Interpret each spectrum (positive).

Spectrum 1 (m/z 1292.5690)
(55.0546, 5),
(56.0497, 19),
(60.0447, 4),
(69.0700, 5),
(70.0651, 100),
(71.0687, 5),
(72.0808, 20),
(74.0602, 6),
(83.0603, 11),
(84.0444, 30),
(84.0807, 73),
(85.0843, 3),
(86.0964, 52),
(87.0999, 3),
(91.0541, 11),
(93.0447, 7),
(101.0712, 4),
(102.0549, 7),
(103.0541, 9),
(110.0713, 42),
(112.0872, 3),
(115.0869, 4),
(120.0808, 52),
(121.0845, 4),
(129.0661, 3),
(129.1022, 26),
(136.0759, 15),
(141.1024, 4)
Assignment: Small ions: 136.0759 C8H10NO+, 129.1022 C6H13N2O+, 120.0808 C8H10N+, 110.0713 C5H8N3+, 103.0541 C8H7+, 102.0549 C4H8NO2+, 93.0447 C5H5N2+, 91.0541 C7H7+, 86.0964 C5H12N+, 84.0807 C5H10N+, 84.0444 C4H6NO+, 83.0603 C4H7N2+, 74.0602 C3H8NO+, 72.0808 C4H10N+, 70.0651 C4H8N+, 69.0700 C5H9+, 56.0497 C3H6N+, 55.0546 C4H7+. Retention time: 5.4 min.

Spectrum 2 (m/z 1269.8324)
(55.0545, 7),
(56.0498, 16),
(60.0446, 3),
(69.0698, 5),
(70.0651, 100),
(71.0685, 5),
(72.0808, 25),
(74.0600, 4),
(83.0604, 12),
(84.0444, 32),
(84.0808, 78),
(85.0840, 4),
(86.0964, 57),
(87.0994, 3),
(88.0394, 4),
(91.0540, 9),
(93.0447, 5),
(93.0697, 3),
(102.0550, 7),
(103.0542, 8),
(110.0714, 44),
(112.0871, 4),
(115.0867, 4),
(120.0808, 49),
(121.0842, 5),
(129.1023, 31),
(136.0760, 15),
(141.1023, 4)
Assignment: Small ions: 136.0760 C8H10NO+, 129.1023 C6H13N2O+, 120.0808 C8H10N+, 110.0714 C5H8N3+, 103.0542 C8H7+, 102.0550 C4H8NO2+, 93.0447 C5H5N2+, 91.0540 C7H7+, 86.0964 C5H12N+, 84.0808 C5H10N+, 84.0444 C4H6NO+, 83.0604 C4H7N2+, 72.0808 C4H10N+, 70.0651 C4H8N+, 56.0498 C3H6N+, 55.0545 C4H7+. Retention time: 5.4 min.

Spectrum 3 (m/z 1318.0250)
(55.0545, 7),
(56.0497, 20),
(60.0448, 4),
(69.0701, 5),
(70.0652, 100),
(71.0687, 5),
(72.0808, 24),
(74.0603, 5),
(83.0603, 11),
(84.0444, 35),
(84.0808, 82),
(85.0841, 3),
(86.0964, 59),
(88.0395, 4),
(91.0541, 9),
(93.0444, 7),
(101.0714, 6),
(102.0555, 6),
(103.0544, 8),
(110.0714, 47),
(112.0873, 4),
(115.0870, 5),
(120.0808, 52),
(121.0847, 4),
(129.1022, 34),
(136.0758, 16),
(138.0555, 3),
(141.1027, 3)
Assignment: Small ions: 136.0758 C8H10NO+, 129.1022 C6H13N2O+, 120.0808 C8H10N+, 115.0870 C5H11N2O+, 110.0714 C5H8N3+, 103.0544 C8H7+, 102.0555 C4H8NO2+, 101.0714 C4H9N2O+, 93.0444 C5H5N2+, 91.0541 C7H7+, 86.0964 C5H12N+, 84.0808 C5H10N+, 84.0444 C4H6NO+, 83.0603 C4H7N2+, 72.0808 C4H10N+, 70.0652 C4H8N+, 69.0701 C5H9+, 56.0497 C3H6N+, 55.0545 C4H7+. Retention time: 5.5 min.

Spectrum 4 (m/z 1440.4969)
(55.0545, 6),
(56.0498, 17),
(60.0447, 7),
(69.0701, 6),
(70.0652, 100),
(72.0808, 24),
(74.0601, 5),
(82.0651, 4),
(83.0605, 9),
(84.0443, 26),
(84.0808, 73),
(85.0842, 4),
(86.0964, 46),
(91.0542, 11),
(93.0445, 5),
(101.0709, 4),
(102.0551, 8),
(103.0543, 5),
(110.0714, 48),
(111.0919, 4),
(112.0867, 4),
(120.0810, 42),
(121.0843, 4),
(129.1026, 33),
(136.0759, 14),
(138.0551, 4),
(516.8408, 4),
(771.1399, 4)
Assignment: Small ions: 136.0759 C8H10NO+, 129.1026 C6H13N2O+, 120.0810 C8H10N+, 110.0714 C5H8N3+, 102.0551 C4H8NO2+, 91.0542 C7H7+, 86.0964 C5H12N+, 84.0808 C5H10N+, 84.0443 C4H6NO+, 83.0605 C4H7N2+, 74.0601 C3H8NO+, 72.0808 C4H10N+, 70.0652 C4H8N+, 69.0701 C5H9+, 60.0447 C2H6NO+, 56.0498 C3H6N+, 55.0545 C4H7+. Retention time: 5.5 min.

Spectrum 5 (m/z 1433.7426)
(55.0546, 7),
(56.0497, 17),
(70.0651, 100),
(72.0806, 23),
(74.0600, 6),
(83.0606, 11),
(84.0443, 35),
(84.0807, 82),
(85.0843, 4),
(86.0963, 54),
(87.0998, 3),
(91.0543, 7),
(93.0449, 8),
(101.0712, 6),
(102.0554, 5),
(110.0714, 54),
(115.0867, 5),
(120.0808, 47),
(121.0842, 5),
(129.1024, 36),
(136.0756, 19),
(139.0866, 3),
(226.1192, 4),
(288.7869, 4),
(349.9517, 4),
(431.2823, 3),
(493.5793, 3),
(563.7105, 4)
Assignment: Small ions: 136.0756 C8H10NO+, 129.1024 C6H13N2O+, 120.0808 C8H10N+, 110.0714 C5H8N3+, 101.0712 C4H9N2O+, 93.0449 C5H5N2+, 91.0543 C7H7+, 86.0963 C5H12N+, 84.0807 C5H10N+, 84.0443 C4H6NO+, 83.0606 C4H7N2+, 74.0600 C3H8NO+, 72.0806 C4H10N+, 70.0651 C4H8N+, 56.0497 C3H6N+, 55.0546 C4H7+. Retention time: 5.4 min.

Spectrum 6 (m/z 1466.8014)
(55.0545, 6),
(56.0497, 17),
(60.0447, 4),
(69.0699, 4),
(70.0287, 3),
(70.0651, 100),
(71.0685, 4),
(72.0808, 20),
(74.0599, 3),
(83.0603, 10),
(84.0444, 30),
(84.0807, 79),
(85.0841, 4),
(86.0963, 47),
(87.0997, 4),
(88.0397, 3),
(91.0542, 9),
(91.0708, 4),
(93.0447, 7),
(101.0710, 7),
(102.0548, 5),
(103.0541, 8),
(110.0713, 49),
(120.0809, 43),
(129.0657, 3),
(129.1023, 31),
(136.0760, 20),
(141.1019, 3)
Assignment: Small ions: 136.0760 C8H10NO+, 129.1023 C6H13N2O+, 120.0809 C8H10N+, 110.0713 C5H8N3+, 103.0541 C8H7+, 101.0710 C4H9N2O+, 93.0447 C5H5N2+, 91.0542 C7H7+, 86.0963 C5H12N+, 84.0807 C5H10N+, 84.0444 C4H6NO+, 83.0603 C4H7N2+, 72.0808 C4H10N+, 70.0651 C4H8N+, 56.0497 C3H6N+, 55.0545 C4H7+. Retention time: 5.4 min.

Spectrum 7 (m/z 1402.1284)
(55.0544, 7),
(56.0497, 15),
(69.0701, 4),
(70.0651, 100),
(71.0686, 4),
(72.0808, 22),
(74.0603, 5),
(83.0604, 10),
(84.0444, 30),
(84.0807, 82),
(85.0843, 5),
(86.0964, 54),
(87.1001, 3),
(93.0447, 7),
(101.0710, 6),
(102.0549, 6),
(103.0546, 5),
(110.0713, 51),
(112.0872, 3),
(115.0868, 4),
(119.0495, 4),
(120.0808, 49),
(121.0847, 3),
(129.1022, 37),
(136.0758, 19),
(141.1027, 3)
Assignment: Small ions: 136.0758 C8H10NO+, 129.1022 C6H13N2O+, 120.0808 C8H10N+, 110.0713 C5H8N3+, 102.0549 C4H8NO2+, 101.0710 C4H9N2O+, 93.0447 C5H5N2+, 86.0964 C5H12N+, 84.0807 C5H10N+, 84.0444 C4H6NO+, 83.0604 C4H7N2+, 72.0808 C4H10N+, 70.0651 C4H8N+, 56.0497 C3H6N+, 55.0544 C4H7+. Retention time: 5.4 min.

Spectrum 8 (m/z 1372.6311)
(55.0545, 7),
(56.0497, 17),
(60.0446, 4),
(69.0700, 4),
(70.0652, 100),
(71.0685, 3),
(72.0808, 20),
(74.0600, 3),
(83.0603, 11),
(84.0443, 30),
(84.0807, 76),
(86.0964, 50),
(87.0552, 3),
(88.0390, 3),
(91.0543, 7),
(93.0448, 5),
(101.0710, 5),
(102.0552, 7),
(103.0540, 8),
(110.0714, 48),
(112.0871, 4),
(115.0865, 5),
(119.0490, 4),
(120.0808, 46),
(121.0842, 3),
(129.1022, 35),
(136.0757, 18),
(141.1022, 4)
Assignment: Small ions: 136.0757 C8H10NO+, 129.1022 C6H13N2O+, 120.0808 C8H10N+, 115.0865 C5H11N2O+, 110.0714 C5H8N3+, 103.0540 C8H7+, 102.0552 C4H8NO2+, 101.0710 C4H9N2O+, 93.0448 C5H5N2+, 91.0543 C7H7+, 86.0964 C5H12N+, 84.0807 C5H10N+, 84.0443 C4H6NO+, 83.0603 C4H7N2+, 72.0808 C4H10N+, 70.0652 C4H8N+, 56.0497 C3H6N+, 55.0545 C4H7+. Retention time: 5.4 min.

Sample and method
Sample origin: Mus musculus
Instrument: Q Exactive
Preparation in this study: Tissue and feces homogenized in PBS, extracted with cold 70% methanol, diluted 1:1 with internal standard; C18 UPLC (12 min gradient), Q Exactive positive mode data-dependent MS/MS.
Material: blood serum
Extract: 70% methanol
Project: BAAT knockout mouse metabolome
Repository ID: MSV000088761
